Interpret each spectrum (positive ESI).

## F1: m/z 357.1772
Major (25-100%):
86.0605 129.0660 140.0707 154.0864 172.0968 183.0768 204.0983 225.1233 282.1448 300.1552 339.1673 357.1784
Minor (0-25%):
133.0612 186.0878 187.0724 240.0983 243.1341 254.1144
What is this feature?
Ion C15H25N4O6+, likely [M+H]+ of C15H24N4O6; structure open. Elutes at 2.0 min.
Peak assignments: 86.0605 C4H8NO+; 129.0660 C5H9N2O2+; 133.0612 C4H9N2O3+; 140.0707 C7H10NO2+; 154.0864 C8H12NO2+; 172.0968 C8H14NO3+ (C7H11N3O3 lost); 183.0768 C8H11N2O3+ (C7H14N2O3 lost); 186.0878 C7H12N3O3+ (C8H13NO3 lost); 187.0724 C7H11N2O4+ (C8H14N2O2 lost); 204.0983 C7H14N3O4+ (C8H11NO2 lost); 225.1233 C11H17N2O3+ (C4H8N2O3 lost); 240.0983 C10H14N3O4+ (C5H11NO2 lost); 243.1341 C11H19N2O4+ (C4H6N2O2 lost); 254.1144 C11H16N3O4+ (C4H9NO2 lost); 282.1448 C13H20N3O4+ (C2H5NO2 lost); 300.1552 C13H22N3O5+ (C2H3NO lost); 339.1673 C15H23N4O5+ (H2O lost); 357.1784 C15H25N4O6+ precursor

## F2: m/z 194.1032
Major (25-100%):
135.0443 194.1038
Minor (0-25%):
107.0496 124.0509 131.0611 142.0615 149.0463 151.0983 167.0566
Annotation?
Ion C8H12N5O+, likely [M+H]+ of C8H11N5O; structure open. Elutes at 0.9 min.

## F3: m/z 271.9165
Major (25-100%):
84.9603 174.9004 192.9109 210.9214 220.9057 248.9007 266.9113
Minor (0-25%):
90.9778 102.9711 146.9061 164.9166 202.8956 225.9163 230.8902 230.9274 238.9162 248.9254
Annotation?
Reads as inorganic or metal-containing ion. Elutes at 0.5 min.

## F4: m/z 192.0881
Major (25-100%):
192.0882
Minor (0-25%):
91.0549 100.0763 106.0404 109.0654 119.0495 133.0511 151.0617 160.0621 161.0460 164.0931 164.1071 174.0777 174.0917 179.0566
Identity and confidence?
Ion C8H10N5O+, likely [M+H]+ of C8H9N5O; structure open. Elutes at 1.9 min.

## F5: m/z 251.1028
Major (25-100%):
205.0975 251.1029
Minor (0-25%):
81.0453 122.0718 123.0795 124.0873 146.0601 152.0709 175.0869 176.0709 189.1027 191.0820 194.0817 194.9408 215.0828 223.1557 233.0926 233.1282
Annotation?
Ion C12H15N2O4+, likely [M+H]+ of C12H14N2O4; structure open. Elutes at 1.0 min.
Peak assignments: 81.0453 C4H5N2+ (C8H10O4 lost); 146.0601 C9H8NO+ (C3H7NO3 lost); 152.0709 C8H10NO2+ (C4H5NO2 lost); 176.0709 C10H10NO2+ (C2H5NO2 lost); 189.1027 C11H13N2O+ (CH2O3 lost); 191.0820 C10H11N2O2+ (C2H4O2 lost); 205.0975 C11H13N2O2+ (CH2O2 lost); 215.0828 C12H11N2O2+ (2 H2O lost); 233.0926 C12H13N2O3+ (H2O lost); 251.1029 C12H15N2O4+ precursor

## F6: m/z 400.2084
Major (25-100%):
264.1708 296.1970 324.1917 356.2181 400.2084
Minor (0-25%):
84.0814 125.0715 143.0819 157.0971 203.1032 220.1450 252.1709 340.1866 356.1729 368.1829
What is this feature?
Losses from the precursor: CO2 to 356.2181. Formula candidates: C18H30N3O7+ 0.22. Elutes at 1.1 min.

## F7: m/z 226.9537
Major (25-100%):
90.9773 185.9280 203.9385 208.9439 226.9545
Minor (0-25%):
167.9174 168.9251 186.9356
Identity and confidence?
Reads as inorganic or metal-containing ion. Elutes at 0.6 min.

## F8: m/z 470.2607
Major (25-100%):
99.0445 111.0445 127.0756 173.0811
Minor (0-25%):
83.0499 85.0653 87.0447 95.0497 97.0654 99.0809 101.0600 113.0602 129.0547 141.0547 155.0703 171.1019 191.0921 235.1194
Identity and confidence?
Best ion formula, uncertain: C20H40NO11+. Elutes at 1.9 min.
Peak assignments: 83.0499 C5H7O+; 85.0653 C5H9O+; 87.0447 C4H7O2+; 95.0497 C6H7O+; 97.0654 C6H9O+; 99.0445 C5H7O2+; 99.0809 C6H11O+; 101.0600 C5H9O2+; 111.0445 C6H7O2+; 113.0602 C6H9O2+; 127.0756 C7H11O2+; 129.0547 C6H9O3+; 141.0547 C7H9O3+; 155.0703 C8H11O3+; 171.1019 C9H15O3+; 173.0811 C8H13O4+; 191.0921 C8H15O5+; 235.1194 C10H19O6+

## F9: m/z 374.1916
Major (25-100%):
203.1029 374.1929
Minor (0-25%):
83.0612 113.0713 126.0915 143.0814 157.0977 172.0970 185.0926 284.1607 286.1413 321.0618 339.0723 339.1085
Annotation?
Best ion formula, uncertain: C16H28N3O7+. Elutes at 1.1 min.
Peak assignments: 83.0612 C4H7N2+; 113.0713 C5H9N2O+; 126.0915 C7H12NO+; 143.0814 C6H11N2O2+; 157.0977 C7H13N2O2+; 172.0970 C8H14NO3+; 185.0926 C8H13N2O3+ (C8H15NO4 lost); 203.1029 C8H15N2O4+ (C8H13NO3 lost); 284.1607 C13H22N3O4+ (C3H6O3 lost); 286.1413 C12H20N3O5+ (C4H8O2 lost); 374.1929 C16H28N3O7+ precursor

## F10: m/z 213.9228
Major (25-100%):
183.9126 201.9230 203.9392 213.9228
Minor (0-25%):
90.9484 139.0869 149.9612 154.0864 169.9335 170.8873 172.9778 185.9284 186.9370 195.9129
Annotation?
Reads as inorganic or metal-containing ion. Elutes at 0.6 min.

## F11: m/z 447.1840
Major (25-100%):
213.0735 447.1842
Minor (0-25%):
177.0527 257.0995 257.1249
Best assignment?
Formula candidates: C18H32NaO11+ 0.65. Top candidate: [M+Na]+ of C18H32O11. Under C18H32NaO11+: main product ions: 257.0995 C10H18NaO6+, 213.0735 C8H14NaO5+, 177.0527 C8H10NaO3+. Elutes at 1.8 min.

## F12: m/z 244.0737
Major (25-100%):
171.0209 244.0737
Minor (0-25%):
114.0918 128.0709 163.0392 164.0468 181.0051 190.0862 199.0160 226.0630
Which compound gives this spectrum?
Best ion formula, uncertain: C11H15ClNO3+. Elutes at 0.8 min.
Peak assignments: 171.0209 C8H8ClO2+ (C3H7NO lost); 181.0051 C9H6ClO2+ (C2H9NO lost); 190.0862 C11H12NO2+ (H3ClO lost); 199.0160 C9H8ClO3+ (C2H7N lost); 226.0630 C11H13ClNO2+ (H2O lost); 244.0737 C11H15ClNO3+ precursor

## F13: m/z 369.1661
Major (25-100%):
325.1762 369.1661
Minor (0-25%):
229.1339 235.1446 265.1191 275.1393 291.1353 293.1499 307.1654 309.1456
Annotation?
Best ion formula, uncertain: C17H25N2O7+. Elutes at 1.5 min.
Peak assignments: 229.1339 C14H17N2O+ (C3H8O6 lost); 235.1446 C13H19N2O2+ (C4H6O5 lost); 265.1191 C13H17N2O4+ (C4H8O3 lost); 275.1393 C15H19N2O3+ (C2H6O4 lost); 293.1499 C15H21N2O4+ (C2H4O3 lost); 307.1654 C16H23N2O4+ (CH2O3 lost); 309.1456 C15H21N2O5+ (C2H4O2 lost); 325.1762 C16H25N2O5+ (CO2 lost); 369.1661 C17H25N2O7+ precursor

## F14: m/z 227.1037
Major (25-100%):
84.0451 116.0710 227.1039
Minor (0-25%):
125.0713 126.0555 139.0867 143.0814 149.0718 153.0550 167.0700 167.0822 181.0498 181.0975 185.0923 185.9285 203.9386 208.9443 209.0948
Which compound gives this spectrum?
Losses from the precursor: H2O to 209.0948, C2H4O2 to 167.0822. Formula candidates: C10H15N2O4+ 0.83. Top candidate: [M+H]+ of C10H14N2O4. Under C10H15N2O4+: main product ions: 185.0923 C8H13N2O3+, 181.0975 C9H13N2O2+, 167.0822 C8H11N2O2+, 139.0867 C7H11N2O+, 126.0555 C6H8NO2+, 125.0713 C6H9N2O+, 116.0710 C5H10NO2+, 84.0451 C4H6NO+. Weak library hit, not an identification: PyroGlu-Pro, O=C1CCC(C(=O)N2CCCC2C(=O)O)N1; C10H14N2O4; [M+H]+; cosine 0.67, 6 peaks. Elutes at 1.4 min.

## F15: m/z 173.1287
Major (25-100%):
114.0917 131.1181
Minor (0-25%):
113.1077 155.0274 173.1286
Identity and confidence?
[M+H]+ of C8H16N2O2, probably N-(4-acetamidobutyl)acetamide, CC(=O)NCCCCNC(C)=O. Elutes at 1.1 min.
Peak assignments: 113.1077 C6H13N2+ (C2H4O2 lost); 114.0917 C6H12NO+ from *CCCCNC(C)=O; 131.1181 C6H15N2O+ (C2H2O lost); 173.1286 C8H17N2O2+ precursor
Chance of each structure for C8H16N2O2 [M+H]+: N-(4-acetamidobutyl)acetamide, CC(=O)NCCCCNC(C)=O: 0.77; not listed: 0.23

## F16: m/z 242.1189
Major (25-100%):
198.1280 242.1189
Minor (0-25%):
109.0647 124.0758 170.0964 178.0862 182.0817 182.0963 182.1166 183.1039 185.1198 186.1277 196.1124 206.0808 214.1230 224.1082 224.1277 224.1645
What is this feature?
Ion C15H16NO2+, likely [M+H]+ of C15H15NO2; structure open. Elutes at 1.0 min.
Peak assignments: 109.0647 C7H9O+ (C8H7NO lost); 124.0758 C7H10NO+ (C8H6O lost); 170.0964 C12H12N+ (C3H4O2 lost); 178.0862 C10H12NO2+ (C5H4 lost); 182.0963 C13H12N+ (C2H4O2 lost); 183.1039 C13H13N+•; 186.1277 C13H16N+ (C2O2 lost); 196.1124 C14H14N+ (CH2O2 lost); 198.1280 C14H16N+ (CO2 lost); 214.1230 C14H16NO+ (CO lost); 224.1082 C15H14NO+ (H2O lost); 242.1189 C15H16NO2+ precursor

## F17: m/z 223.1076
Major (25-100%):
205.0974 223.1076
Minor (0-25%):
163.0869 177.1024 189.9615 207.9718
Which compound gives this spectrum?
Ion C11H15N2O3+, likely [M+H]+ of C11H14N2O3; structure open. Elutes at 1.0 min.
Peak assignments: 163.0869 C9H11N2O+ (C2H4O2 lost); 177.1024 C10H13N2O+ (CH2O2 lost); 205.0974 C11H13N2O2+ (H2O lost); 223.1076 C11H15N2O3+ precursor

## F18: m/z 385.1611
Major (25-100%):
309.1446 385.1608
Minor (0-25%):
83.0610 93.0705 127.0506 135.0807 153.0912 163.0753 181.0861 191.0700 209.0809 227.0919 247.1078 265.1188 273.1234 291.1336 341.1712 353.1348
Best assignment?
Losses from the precursor: CH4O to 353.1348, CO2 to 341.1712. Formula candidates: C17H25N2O8+ 0.84. Top candidate: [M+H]+ of C17H24N2O8. Under C17H25N2O8+: main product ions: 353.1348 C16H21N2O7+, 341.1712 C16H25N2O6+, 309.1446 C15H21N2O5+, 291.1336 C15H19N2O4+, 273.1234 C15H17N2O3+, 265.1188 C13H17N2O4+, 247.1078 C13H15N2O3+, 227.0919 C11H15O5+, 209.0809 C11H13O4+, 191.0700 C11H11O3+, 181.0861 C10H13O3+, 163.0753 C10H11O2+, 153.0912 C9H13O2+, 135.0807 C9H11O+, 127.0506 C5H7N2O2+, 93.0705 C7H9+, 83.0610 C4H7N2+. Elutes at 1.6 min.

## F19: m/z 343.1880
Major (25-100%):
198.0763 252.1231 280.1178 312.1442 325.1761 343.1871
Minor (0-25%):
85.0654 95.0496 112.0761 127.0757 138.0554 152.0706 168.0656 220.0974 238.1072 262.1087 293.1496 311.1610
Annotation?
Formula candidates: C16H27N2O6+ 0.69. Top candidate: [M+H]+ of C16H26N2O6. Under C16H27N2O6+: fragments: 325.1761 C16H25N2O5+, 312.1442 C15H22NO6+, 311.1610 C15H23N2O5+, 293.1496 C15H21N2O4+, 280.1178 C14H18NO5+, 262.1087 C14H16NO4+, 252.1231 C13H18NO4+, 238.1072 C12H16NO4+, 198.0763 C9H12NO4+, 168.0656 C8H10NO3+, 152.0706 C8H10NO2+, 138.0554 C7H8NO2+, 127.0757 C7H11O2+, 112.0761 C6H10NO+, 95.0496 C6H7O+, 85.0654 C5H9O+. Elutes at 1.1 min.

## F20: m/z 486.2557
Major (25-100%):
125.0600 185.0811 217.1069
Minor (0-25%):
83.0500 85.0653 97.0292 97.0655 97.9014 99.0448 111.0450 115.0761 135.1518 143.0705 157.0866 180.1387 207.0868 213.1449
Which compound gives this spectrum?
Best ion formula, uncertain: C20H40NO12+. Elutes at 2.0 min.
Peak assignments: 83.0500 C5H7O+; 85.0653 C5H9O+; 97.0292 C5H5O2+; 97.0655 C6H9O+; 99.0448 C5H7O2+; 111.0450 C6H7O2+; 115.0761 C6H11O2+; 125.0600 C7H9O2+; 143.0705 C7H11O3+; 157.0866 C8H13O3+; 185.0811 C9H13O4+; 207.0868 C8H15O6+; 217.1069 C10H17O5+

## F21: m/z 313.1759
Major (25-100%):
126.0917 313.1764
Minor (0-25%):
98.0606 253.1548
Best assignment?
Best ion formula, uncertain: C15H25N2O5+. Elutes at 0.9 min.
Peak assignments: 98.0606 C5H8NO+; 126.0917 C7H12NO+ (C8H13NO4 lost); 253.1548 C13H21N2O3+ (C2H4O2 lost); 313.1764 C15H25N2O5+ precursor

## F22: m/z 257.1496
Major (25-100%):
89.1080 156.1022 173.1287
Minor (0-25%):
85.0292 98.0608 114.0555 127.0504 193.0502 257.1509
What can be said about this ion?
Ion C12H21N2O4+, likely [M+H]+ of C12H20N2O4; structure open. Elutes at 1.7 min.
Peak assignments: 85.0292 C4H5O2+ (C8H16N2O2 lost); 89.1080 C4H13N2+ (C8H8O4 lost); 98.0608 C5H8NO+ (C7H13NO3 lost); 127.0504 C5H7N2O2+ (C7H14O2 lost); 156.1022 C8H14NO2+ (C4H7NO2 lost); 173.1287 C8H17N2O2+ (C4H4O2 lost); 257.1509 C12H21N2O4+ precursor
Chance of each structure for C12H20N2O4 [M+H]+: 3-oxo-N-[4-(3-oxobutanoylamino)butyl]butanamide, CC(=O)CC(=O)NCCCCNC(=O)CC(C)=O: 0.27; not listed: 0.73

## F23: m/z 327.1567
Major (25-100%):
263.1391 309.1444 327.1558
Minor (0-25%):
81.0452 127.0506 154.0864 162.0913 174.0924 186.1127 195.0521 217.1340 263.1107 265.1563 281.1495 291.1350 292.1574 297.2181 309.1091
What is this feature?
Best ion formula, uncertain: C15H23N2O6+. Elutes at 1.0 min.
Peak assignments: 81.0452 C4H5N2+; 127.0506 C5H7N2O2+; 154.0864 C8H12NO2+ (C7H11NO4 lost); 162.0913 C10H12NO+ (C5H11NO5 lost); 174.0924 C11H12NO+ (C4H11NO5 lost); 186.1127 C9H16NO3+ (C6H7NO3 lost); 217.1340 C13H17N2O+ (C2H6O5 lost); 263.1391 C14H19N2O3+ (CH2O2 + H2O lost); 265.1563 C14H21N2O3+ (CH2O3 lost); 281.1495 C14H21N2O4+ (CH2O2 lost); 291.1350 C15H19N2O4+ (2 H2O lost); 309.1444 C15H21N2O5+ (H2O lost); 327.1558 C15H23N2O6+ precursor

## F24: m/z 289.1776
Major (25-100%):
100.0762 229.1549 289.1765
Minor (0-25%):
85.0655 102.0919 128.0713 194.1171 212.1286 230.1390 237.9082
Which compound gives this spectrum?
Ion formula C16H26NaO3+; adduct and structure open. Another ion of the same compound would help confirm this. Much of the strong signal is not assigned to this ion. Elutes at 0.9 min.

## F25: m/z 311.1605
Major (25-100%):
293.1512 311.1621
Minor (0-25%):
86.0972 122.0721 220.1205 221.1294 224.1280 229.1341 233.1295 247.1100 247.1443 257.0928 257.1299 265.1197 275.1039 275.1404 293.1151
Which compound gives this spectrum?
Ion C15H23N2O5+, likely [M+H]+ of C15H22N2O5; structure open. Elutes at 1.0 min.
Peak assignments: 86.0972 C5H12N+; 229.1341 C14H17N2O+ (CH6O4 lost); 233.1295 C13H17N2O2+ (C2H6O3 lost); 247.1100 C13H15N2O3+ (C2H8O2 lost); 247.1443 C14H19N2O2+ (CH2O2 + H2O lost); 257.1299 C15H17N2O2+ (3 H2O lost); 265.1197 C13H17N2O4+ (C2H6O lost); 275.1404 C15H19N2O3+ (2 H2O lost); 293.1512 C15H21N2O4+ (H2O lost); 311.1621 C15H23N2O5+ precursor

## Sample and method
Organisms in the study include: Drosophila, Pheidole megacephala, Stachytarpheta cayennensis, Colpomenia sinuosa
Instrument: Q Exactive
Preparation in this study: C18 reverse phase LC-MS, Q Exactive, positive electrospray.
Sample metadata: extract: methanol (100%); method: C18 reverse phase, positive mode, Q Exactive; material: seawater dissolved organic matter; latitude and longitude as deposited: 21.64 N, 158.06 W
Data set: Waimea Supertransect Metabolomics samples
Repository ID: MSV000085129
